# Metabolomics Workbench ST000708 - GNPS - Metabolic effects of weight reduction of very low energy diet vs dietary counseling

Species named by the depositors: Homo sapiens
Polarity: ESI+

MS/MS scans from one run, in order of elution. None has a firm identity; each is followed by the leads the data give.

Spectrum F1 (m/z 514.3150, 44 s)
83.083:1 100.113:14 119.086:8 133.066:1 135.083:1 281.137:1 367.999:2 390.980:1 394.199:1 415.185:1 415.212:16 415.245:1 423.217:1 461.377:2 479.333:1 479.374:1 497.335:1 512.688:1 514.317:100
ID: Low-mass fragments fit 119.086 C9H11+, 100.113 C6H14N+.

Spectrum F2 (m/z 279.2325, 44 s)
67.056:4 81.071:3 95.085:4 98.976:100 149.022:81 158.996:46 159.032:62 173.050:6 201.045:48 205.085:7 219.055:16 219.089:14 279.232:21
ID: Tentative composition C18H31O2+. This ion alone may not settle the call. Some main peaks are unassigned, so the spectrum may be mixed.

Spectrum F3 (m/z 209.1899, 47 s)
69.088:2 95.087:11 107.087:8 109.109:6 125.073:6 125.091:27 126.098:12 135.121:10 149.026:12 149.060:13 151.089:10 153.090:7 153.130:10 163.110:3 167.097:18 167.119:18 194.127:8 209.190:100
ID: Composition C14H25O+; not identified further. This scan alone may not settle the call.

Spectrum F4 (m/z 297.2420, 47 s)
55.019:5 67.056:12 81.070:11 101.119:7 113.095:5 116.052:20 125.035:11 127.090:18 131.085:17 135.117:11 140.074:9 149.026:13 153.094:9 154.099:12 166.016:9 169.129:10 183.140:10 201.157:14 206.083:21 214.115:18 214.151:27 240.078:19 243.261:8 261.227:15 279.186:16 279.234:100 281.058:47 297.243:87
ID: Fragment formulas: 135.117 C10H15+, 131.085 C10H11+. Composition C18H33O3+; not identified further.

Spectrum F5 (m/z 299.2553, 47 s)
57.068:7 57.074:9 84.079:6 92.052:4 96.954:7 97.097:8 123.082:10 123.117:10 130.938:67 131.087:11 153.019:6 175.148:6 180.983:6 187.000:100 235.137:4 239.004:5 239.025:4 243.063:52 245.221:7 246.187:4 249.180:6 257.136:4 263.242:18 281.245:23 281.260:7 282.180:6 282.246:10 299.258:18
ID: Precursor loses H2O to 281.245. Tentative composition C18H35O3+. This scan alone may not settle the call. Some main peaks are unassigned, so the spectrum may be mixed.

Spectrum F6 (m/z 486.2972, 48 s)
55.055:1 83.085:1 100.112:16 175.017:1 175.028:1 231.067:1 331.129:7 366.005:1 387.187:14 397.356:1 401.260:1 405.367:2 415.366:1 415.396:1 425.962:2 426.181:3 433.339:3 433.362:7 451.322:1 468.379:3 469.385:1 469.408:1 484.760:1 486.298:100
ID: Low-mass fragments fit 100.112 C6H14N+, 83.085 C6H11+.

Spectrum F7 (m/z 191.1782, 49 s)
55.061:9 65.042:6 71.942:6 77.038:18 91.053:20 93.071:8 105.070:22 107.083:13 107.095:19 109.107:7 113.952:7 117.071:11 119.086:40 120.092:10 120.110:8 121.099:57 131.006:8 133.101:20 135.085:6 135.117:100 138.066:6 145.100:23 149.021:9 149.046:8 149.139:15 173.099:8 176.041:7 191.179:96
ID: Composition C14H23+; not identified further. This scan alone may not settle the call.

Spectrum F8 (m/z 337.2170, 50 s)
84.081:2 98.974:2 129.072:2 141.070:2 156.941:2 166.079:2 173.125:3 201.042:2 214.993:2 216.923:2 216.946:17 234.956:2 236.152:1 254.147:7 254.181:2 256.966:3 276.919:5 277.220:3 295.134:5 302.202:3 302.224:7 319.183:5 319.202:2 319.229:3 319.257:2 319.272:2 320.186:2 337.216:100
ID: Low-mass fragments fit 141.070 C11H9+, 84.081 C5H10N+.

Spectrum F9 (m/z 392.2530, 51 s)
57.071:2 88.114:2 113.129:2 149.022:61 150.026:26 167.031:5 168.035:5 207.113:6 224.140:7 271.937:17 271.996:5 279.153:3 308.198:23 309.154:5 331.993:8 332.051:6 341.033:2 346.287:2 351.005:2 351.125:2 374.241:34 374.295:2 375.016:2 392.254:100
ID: Precursor loses H2O to 374.241. C21H34N3O4+; most likely C21H33N3O4 as [M+H]+. No structure assigned. Class: Benzene and substituted derivatives. This scan alone may not settle the call.

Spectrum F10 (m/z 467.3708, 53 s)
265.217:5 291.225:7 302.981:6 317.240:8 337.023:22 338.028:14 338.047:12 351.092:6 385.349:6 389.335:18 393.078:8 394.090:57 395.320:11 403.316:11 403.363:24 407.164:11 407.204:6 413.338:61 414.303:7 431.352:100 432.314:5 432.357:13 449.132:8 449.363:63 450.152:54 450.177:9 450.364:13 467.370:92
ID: Precursor loses 3 H2O to 413.338. Tentative composition C28H51O5+. This scan alone may not settle the call.

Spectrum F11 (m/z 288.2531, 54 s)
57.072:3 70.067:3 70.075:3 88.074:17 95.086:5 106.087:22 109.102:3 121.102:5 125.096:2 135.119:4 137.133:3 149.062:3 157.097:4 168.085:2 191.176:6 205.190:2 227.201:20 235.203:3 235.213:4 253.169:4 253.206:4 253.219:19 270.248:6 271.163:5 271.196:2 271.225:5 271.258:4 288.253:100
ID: Precursor loses NH3 to 271.225. Tentatively Lauryl diethanolamide, CCCCCCCCCCCC(=O)N(CCO)CCO or a related isomer (C16H33NO3, [M+H]+). This scan alone may not settle the call.
Candidates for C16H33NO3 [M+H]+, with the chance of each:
Lauryl diethanolamide, CCCCCCCCCCCC(=O)N(CCO)CCO 54%
N-(1,3-dihydroxybutan-2-yl)dodecanamide, CCCCCCCCCCCC(=O)NC(CO)C(C)O 5%
N-[2-(2-hydroxyethoxy)ethyl]dodecanamide, CCCCCCCCCCCC(=O)NCCOCCO 4%
not listed 37%

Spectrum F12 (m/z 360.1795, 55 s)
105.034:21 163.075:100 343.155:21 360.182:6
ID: Assigned ions: 343.155 C20H23O5+, 163.075 C10H11O2+, 105.034 C7H5O+. Tentatively Di(propylene glycol) dibenzoate, CC(COCC(C)OC(=O)c1ccccc1)OC(=O)c1ccccc1 or a related isomer (C20H22O5, [M+NH4]+).
Candidates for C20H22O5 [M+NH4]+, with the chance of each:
Di(propylene glycol) dibenzoate, CC(COCC(C)OC(=O)c1ccccc1)OC(=O)c1ccccc1 40%
3-(3-benzoyloxypropoxy)propyl benzoate, O=C(OCCCOCCCOC(=O)c1ccccc1)c1ccccc1 8%
2-(2-benzoyloxypropoxy)propyl benzoate, CC(COC(=O)c1ccccc1)OCC(C)OC(=O)c1ccccc1 4%
2-(1-benzoyloxypropan-2-yloxy)propyl benzoate, CC(COC(=O)c1ccccc1)OC(C)COC(=O)c1ccccc1 3%
not listed 45%

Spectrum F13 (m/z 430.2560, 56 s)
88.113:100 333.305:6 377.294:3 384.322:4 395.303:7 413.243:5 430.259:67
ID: Low-mass fragments fit 88.113 C5H14N+. Candidate ion formulas, none certain: C25H36NO5+ 0.09.

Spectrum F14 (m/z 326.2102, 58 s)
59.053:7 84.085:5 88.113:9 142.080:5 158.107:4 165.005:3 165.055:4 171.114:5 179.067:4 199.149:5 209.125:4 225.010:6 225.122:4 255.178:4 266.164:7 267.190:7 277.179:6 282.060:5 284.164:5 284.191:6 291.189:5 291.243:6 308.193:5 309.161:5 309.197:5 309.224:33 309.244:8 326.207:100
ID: Precursor loses C3H6 to 284.164. Low-mass fragments fit 88.113 C5H14N+.

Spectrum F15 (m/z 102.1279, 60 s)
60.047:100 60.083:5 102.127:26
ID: Tentative composition C6H16N+. Some main peaks are unassigned, so the spectrum may be mixed.

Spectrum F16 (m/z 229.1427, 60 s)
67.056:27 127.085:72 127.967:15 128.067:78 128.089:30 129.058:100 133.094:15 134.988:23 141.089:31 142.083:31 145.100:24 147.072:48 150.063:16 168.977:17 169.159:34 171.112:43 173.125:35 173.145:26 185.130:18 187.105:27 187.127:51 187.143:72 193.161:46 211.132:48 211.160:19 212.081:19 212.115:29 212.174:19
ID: Precursor loses NH3 to 212.115, H2O to 211.132.

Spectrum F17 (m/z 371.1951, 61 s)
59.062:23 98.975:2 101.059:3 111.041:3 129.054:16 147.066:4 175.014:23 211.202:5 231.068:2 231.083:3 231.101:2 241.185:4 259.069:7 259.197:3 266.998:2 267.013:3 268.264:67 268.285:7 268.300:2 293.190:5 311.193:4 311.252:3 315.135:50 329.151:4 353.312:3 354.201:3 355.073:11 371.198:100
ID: Composition C21H27N2O4+; not identified further. This ion alone may not settle the call.

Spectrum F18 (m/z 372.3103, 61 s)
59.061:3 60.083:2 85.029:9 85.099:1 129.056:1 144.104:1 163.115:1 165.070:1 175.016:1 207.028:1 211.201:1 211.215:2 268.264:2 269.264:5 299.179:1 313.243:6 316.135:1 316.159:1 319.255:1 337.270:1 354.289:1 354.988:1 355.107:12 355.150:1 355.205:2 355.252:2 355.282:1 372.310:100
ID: Fragment formulas: 355.282 C21H39O4+, 337.270 C21H37O3+, 268.264 C17H34NO+, 129.056 C6H9O3+, 85.029 C4H5O2+. Composition C21H42NO4+; not identified further.

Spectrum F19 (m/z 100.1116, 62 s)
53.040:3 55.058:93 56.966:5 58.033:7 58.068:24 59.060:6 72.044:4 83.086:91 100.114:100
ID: Low-mass fragments fit 83.086 C6H11+.
